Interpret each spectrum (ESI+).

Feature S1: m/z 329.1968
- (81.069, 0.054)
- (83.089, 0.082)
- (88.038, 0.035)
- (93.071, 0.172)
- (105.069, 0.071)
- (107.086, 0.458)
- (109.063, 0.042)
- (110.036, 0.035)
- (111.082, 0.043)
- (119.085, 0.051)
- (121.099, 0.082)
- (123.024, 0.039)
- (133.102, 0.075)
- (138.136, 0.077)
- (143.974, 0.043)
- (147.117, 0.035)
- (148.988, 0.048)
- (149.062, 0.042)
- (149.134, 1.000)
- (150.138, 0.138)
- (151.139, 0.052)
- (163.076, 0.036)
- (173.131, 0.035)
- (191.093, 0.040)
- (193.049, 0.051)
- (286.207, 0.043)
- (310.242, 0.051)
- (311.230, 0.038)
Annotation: Likely formula C17H28O6 ([M+H]+, ion C17H29O6+). This scan alone may not settle the call. Retention 317 s.
Assigned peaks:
- 191.093 C8H15O5+
- 149.134 C11H17+
- 133.102 C10H13+
- 119.085 C9H11+
- 111.082 C7H11O+
- 107.086 C8H11+
- 105.069 C8H9+
- 93.071 C7H9+
- 81.069 C6H9+

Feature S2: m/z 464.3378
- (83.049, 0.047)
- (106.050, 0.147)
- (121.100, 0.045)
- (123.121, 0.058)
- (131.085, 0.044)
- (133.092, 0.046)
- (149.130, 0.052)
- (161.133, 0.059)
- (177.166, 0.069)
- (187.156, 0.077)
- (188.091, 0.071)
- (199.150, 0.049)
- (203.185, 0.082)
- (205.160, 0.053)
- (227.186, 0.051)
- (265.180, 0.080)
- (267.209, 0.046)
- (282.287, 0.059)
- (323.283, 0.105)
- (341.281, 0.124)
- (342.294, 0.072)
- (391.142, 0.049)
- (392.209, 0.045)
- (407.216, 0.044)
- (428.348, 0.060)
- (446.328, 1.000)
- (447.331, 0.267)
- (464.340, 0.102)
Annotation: Ion formula probably C27H46NO5+. Retention 317 s.
Assigned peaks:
- 464.340 precursor
- 446.328 C27H44NO4+ (H2O lost)
- 265.180 C16H25O3+
- 205.160 C14H21O+
- 199.150 C15H19+
- 188.091 C8H14NO4+
- 177.166 C13H21+
- 161.133 C12H17+
- 106.050 C3H8NO3+
- 83.049 C5H7O+
Ranked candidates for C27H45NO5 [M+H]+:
- 21% CC1CCC2N(C1)CC1C(C(O)CC3(O)C1CC1C3CC(O)C3CC(O)CCC31C)C2(C)O
- 79% something else

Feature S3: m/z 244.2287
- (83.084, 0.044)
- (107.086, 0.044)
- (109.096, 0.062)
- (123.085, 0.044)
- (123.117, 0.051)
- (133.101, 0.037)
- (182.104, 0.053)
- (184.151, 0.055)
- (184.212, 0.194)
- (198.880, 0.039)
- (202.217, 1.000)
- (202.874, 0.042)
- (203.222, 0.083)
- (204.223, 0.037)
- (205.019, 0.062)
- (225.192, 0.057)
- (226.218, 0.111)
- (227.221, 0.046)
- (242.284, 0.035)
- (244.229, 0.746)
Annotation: [M+H]+ of C14H29NO2; a weak lead is N-lauroylethanolamine, CCCCCCCCCCCC(=O)NCCO or something close to it. This scan alone may not settle the call. Retention 317 s.
Assigned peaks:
- 244.229 precursor
- 226.218 C14H28NO+ (H2O lost)
- 202.217 C12H28NO+ (C2H2O lost)
- 123.117 C9H15+
- 107.086 C8H11+
Ranked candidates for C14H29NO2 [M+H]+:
- 40% N-lauroylethanolamine, CCCCCCCCCCCC(=O)NCCO
- 60% something else

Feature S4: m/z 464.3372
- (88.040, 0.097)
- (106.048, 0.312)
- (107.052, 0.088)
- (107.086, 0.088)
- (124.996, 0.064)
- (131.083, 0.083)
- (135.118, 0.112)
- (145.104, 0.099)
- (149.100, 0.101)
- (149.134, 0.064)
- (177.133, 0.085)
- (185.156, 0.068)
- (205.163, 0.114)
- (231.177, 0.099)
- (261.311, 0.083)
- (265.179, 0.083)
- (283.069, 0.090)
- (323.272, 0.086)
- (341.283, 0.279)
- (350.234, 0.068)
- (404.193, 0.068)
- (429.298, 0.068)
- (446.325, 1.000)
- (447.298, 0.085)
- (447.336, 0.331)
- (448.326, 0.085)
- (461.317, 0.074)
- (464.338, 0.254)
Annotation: Ion formula probably C27H46NO5+. Retention 318 s.
Assigned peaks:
- 464.338 precursor
- 446.325 C27H44NO4+ (H2O lost)
- 350.234 C20H32NO4+
- 341.283 C24H37O+
- 323.272 C24H35+
- 265.179 C16H25O3+
- 231.177 C16H23O+
- 185.156 C11H21O2+
- 149.134 C11H17+
- 135.118 C10H15+
- 107.086 C8H11+
- 88.040 C3H6NO2+
Ranked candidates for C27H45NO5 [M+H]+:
- 21% CC1CCC2N(C1)CC1C(C(O)CC3(O)C1CC1C3CC(O)C3CC(O)CCC31C)C2(C)O
- 79% something else

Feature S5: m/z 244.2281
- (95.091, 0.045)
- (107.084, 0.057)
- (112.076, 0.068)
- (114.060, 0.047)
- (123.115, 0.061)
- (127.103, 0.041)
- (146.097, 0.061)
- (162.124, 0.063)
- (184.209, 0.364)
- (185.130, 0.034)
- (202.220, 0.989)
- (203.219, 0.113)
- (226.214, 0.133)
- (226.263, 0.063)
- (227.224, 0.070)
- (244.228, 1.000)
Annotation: Composition C14H30NO2+; not identified further. This scan alone may not settle the call. Some main peaks are unassigned, so the spectrum may be mixed. Retention 319 s.

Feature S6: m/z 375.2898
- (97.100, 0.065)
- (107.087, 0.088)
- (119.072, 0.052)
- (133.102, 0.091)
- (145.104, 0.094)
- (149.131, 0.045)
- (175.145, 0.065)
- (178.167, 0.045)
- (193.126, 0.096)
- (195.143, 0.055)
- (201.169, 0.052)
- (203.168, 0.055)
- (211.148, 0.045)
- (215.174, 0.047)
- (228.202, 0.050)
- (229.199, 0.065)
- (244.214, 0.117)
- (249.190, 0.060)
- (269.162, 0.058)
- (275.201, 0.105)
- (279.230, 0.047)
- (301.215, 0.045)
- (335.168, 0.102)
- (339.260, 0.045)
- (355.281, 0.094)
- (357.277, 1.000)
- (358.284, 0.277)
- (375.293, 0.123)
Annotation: Composition C24H39O3+; not identified further. Retention 320 s.

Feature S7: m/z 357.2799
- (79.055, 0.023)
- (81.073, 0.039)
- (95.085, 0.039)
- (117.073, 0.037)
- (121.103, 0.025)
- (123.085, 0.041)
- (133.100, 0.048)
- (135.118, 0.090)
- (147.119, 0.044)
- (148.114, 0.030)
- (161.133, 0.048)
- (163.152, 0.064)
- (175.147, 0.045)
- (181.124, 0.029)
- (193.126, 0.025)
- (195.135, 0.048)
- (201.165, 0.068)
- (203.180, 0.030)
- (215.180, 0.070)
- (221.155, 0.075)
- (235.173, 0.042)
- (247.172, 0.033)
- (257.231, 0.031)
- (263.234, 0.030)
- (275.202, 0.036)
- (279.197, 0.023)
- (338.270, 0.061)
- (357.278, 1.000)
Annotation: Composition C24H37O2+; not identified further. Possibly formed in the source. Retention 321 s.

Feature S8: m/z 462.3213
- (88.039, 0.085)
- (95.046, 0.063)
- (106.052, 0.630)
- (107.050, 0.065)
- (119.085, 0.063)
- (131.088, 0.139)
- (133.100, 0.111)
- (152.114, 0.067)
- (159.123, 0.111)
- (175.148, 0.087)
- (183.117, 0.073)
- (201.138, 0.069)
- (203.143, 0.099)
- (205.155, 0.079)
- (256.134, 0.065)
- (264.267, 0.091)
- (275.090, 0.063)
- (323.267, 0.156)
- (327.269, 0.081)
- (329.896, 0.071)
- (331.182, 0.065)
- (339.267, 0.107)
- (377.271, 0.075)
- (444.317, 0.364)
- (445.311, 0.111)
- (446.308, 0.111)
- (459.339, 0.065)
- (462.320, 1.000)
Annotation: Composition C27H44NO5+; not identified further. Retention 321 s.

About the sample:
Organism: Homo sapiens
Mass spectrometer: maXis
Preparation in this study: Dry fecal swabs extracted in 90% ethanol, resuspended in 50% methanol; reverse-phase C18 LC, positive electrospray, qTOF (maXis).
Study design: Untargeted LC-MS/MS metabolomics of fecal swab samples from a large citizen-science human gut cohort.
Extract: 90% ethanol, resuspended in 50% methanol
Clinical group: healthy
Material: feces
Data set: AmericanGut3K dataset
Keywords: Fecal
Repository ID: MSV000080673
